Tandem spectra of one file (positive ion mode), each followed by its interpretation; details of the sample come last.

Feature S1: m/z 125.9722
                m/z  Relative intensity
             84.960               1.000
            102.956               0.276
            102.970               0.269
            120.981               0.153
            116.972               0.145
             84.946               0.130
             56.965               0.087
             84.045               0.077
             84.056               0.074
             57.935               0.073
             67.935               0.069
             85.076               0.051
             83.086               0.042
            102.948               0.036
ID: Likely inorganic or metal-containing ion. Confidence 0.80. Eluted at 11.9 min.

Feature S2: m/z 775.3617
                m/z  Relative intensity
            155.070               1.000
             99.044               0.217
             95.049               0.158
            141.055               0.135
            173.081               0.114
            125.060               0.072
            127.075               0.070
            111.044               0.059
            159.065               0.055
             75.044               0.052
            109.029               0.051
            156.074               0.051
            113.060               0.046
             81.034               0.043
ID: By mass alone: 155.070 C8H11O3+, 141.055 C7H9O3+, 127.075 C7H11O2+, 125.060 C7H9O2+, 111.044 C6H7O2+, 109.029 C6H5O2+, 99.044 C5H7O2+, 95.049 C6H7O+, 75.044 C3H7O2+. No confident formula. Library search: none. Eluted at 5.4 min.

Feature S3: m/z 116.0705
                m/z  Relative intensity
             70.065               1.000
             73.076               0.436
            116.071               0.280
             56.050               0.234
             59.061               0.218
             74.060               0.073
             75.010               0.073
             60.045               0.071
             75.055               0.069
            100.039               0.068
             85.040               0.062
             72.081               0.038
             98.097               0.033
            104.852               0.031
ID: [M+H]+ of C5H9NO2; best candidate, uncertain: Proline, O=C(O)C1CCCN1. Confidence 0.61. Eluted at 9.7 min.
Assigned peaks: 116.071 C5H10NO2+ precursor | 100.039 C4H6NO2+ loss of CH4 | 74.060 C3H8NO+ loss of C2H2O | 70.065 C4H8N+ loss of CH2O2 | 60.045 C2H6NO+ loss of C3H4O | 56.050 C3H6N+ loss of C2H4O2
Chance of each structure for C5H9NO2 [M+H]+: Proline, O=C(O)C1CCCN1 0.61 | 2-(prop-1-enylamino)acetic acid, CC=CNCC(=O)O 0.05 | something else 0.34

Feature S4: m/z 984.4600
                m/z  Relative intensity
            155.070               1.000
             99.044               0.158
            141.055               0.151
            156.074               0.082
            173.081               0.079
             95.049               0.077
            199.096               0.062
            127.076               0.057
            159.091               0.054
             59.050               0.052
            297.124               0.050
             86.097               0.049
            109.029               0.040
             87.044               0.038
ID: By mass alone: 159.091 C10H11N2+, 155.070 C8H11O3+, 141.055 C7H9O3+, 127.076 C7H11O2+, 99.044 C5H7O2+, 95.049 C6H7O+, 59.050 C3H7O+. No confident formula. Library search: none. Eluted at 5.7 min.

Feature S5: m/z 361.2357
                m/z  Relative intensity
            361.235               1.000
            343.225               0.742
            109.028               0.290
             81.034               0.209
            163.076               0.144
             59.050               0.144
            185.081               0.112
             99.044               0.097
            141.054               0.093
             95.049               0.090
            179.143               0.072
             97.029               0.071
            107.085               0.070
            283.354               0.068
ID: Mass differences fit H2O to 343.225. Tentative formulas, best first: C20H34NaO4+ (91% of fragment height). If right, neutral C20H34O4, [M+Na]+. If C20H34NaO4+: assigned ions: 343.225 C20H32NaO3+, 185.081 C9H13O4+, 179.143 C12H19O+, 163.076 C10H11O2+, 141.054 C7H9O3+, 109.028 C6H5O2+, 107.085 C8H11+, 99.044 C5H7O2+, 97.029 C5H5O2+, 95.049 C6H7O+, 81.034 C5H5O+, 59.050 C3H7O+. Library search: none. Eluted at 5.2 min.

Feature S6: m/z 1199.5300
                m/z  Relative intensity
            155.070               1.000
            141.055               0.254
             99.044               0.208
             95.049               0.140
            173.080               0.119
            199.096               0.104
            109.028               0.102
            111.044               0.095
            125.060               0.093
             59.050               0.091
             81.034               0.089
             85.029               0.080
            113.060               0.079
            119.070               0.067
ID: By mass alone: 155.070 C8H11O3+, 141.055 C7H9O3+, 125.060 C7H9O2+, 119.070 C5H11O3+, 113.060 C6H9O2+, 111.044 C6H7O2+, 109.028 C6H5O2+, 99.044 C5H7O2+, 95.049 C6H7O+, 85.029 C4H5O2+, 81.034 C5H5O+, 59.050 C3H7O+. No confident formula. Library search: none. Eluted at 5.2 min.

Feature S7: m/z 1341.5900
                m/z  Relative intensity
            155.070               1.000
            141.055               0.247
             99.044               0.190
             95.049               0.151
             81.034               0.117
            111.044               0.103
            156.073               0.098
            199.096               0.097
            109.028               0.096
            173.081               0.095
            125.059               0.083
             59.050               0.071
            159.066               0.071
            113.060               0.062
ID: By mass alone: 155.070 C8H11O3+, 141.055 C7H9O3+, 109.028 C6H5O2+, 99.044 C5H7O2+, 95.049 C6H7O+, 81.034 C5H5O+, 59.050 C3H7O+. No confident formula. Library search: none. Eluted at 5.3 min.

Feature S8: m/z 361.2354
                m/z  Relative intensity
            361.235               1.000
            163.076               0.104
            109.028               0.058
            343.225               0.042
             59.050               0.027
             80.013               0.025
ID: Ion formula probably C20H34NaO4+. This scan alone may not settle the call. Confidence 0.85. Eluted at 5.8 min.
Assigned peaks: 361.235 C20H34NaO4+ precursor | 343.225 C20H32NaO3+ loss of H2O | 163.076 C10H11O2+ | 109.028 C6H5O2+ | 59.050 C3H7O+

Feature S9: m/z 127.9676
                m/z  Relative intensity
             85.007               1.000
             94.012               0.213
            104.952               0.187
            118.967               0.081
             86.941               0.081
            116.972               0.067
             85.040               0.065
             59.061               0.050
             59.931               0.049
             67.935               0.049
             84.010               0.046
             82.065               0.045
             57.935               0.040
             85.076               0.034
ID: No confident formula. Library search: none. Eluted at 11.9 min.

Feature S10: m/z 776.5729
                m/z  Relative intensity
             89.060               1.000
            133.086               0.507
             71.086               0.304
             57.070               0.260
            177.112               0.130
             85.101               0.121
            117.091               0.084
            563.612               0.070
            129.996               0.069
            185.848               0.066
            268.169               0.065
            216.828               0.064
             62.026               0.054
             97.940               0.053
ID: Likely formula C38H78O14 ([M+NH4]+, ion C38H82NO14+). Class: Organooxygen compounds. Confidence 0.90. Eluted at 6.9 min.
Assigned peaks: 268.169 C18H22NO+ | 177.112 C8H17O4+ | 133.086 C6H13O3+ | 117.091 C6H13O2+ | 89.060 C4H9O2+ | 85.101 C6H13+ | 71.086 C5H11+ | 57.070 C4H9+
Chance of each structure for C38H78O14 [M+NH4]+: CCCCCCCCCCCCOCCOCCOCCOCCOCCOCCOCCOCCOCCOCCOCCOCCOCCO 0.47 | something else 0.53

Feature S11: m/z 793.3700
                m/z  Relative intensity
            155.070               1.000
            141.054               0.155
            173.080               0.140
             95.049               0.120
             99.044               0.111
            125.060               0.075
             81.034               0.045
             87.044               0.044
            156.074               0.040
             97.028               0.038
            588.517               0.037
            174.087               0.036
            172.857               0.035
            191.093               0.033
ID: By mass alone: 155.070 C8H11O3+, 125.060 C7H9O2+, 99.044 C5H7O2+, 95.049 C6H7O+. No confident formula. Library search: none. Eluted at 5.7 min.

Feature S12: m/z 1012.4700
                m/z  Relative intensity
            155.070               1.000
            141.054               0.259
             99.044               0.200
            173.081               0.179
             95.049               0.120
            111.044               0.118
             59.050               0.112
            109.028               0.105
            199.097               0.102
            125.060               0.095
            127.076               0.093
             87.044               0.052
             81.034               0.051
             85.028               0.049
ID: By mass alone: 155.070 C8H11O3+, 141.054 C7H9O3+, 127.076 C7H11O2+, 125.060 C7H9O2+, 111.044 C6H7O2+, 109.028 C6H5O2+, 99.044 C5H7O2+, 95.049 C6H7O+, 87.044 C4H7O2+, 81.034 C5H5O+, 59.050 C3H7O+. No confident formula. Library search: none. Eluted at 5.2 min.

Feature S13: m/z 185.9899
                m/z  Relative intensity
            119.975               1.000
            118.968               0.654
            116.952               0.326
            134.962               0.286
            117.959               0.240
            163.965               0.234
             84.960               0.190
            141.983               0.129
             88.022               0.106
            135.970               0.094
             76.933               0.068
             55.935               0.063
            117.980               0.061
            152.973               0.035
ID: Likely inorganic or metal-containing ion. Confidence 0.80. Eluted at 6.7 min.

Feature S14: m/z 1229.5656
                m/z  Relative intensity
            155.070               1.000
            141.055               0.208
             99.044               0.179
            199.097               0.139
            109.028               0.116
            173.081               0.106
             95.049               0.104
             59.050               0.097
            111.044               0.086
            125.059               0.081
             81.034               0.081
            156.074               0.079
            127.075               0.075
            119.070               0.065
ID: By mass alone: 155.070 C8H11O3+, 141.055 C7H9O3+, 127.075 C7H11O2+, 119.070 C5H11O3+, 111.044 C6H7O2+, 109.028 C6H5O2+, 99.044 C5H7O2+, 95.049 C6H7O+, 81.034 C5H5O+, 59.050 C3H7O+. No confident formula. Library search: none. Eluted at 5.5 min.

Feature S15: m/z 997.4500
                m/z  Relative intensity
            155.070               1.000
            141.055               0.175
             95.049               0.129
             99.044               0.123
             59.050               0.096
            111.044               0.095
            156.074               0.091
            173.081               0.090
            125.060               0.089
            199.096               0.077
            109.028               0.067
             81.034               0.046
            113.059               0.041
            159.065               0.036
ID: By mass alone: 155.070 C8H11O3+, 141.055 C7H9O3+, 125.060 C7H9O2+, 111.044 C6H7O2+, 109.028 C6H5O2+, 99.044 C5H7O2+, 95.049 C6H7O+, 59.050 C3H7O+. No confident formula. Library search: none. Eluted at 5.6 min.

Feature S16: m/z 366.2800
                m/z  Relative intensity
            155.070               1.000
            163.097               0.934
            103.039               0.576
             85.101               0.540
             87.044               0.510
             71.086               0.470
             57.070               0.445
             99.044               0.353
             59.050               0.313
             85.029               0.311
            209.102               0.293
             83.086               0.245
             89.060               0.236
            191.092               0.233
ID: By mass alone: 155.070 C8H11O3+, 103.039 C4H7O3+, 99.044 C5H7O2+, 89.060 C4H9O2+, 87.044 C4H7O2+, 85.101 C6H13+, 85.029 C4H5O2+, 83.086 C6H11+, 71.086 C5H11+, 59.050 C3H7O+, 57.070 C4H9+. Commonly read as 89.060 (polyethylene glycol unit), though other structures fit. No confident formula. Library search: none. Eluted at 6.0 min.

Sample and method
Source: Homo sapiens
Instrument: Q Exactive
Study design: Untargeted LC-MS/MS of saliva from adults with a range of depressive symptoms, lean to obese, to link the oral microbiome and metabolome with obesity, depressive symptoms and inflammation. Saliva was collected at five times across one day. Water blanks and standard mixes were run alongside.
Sample: time: waking; material: saliva; extract: 80% methanol
Title: SEED - Saliva Dataset
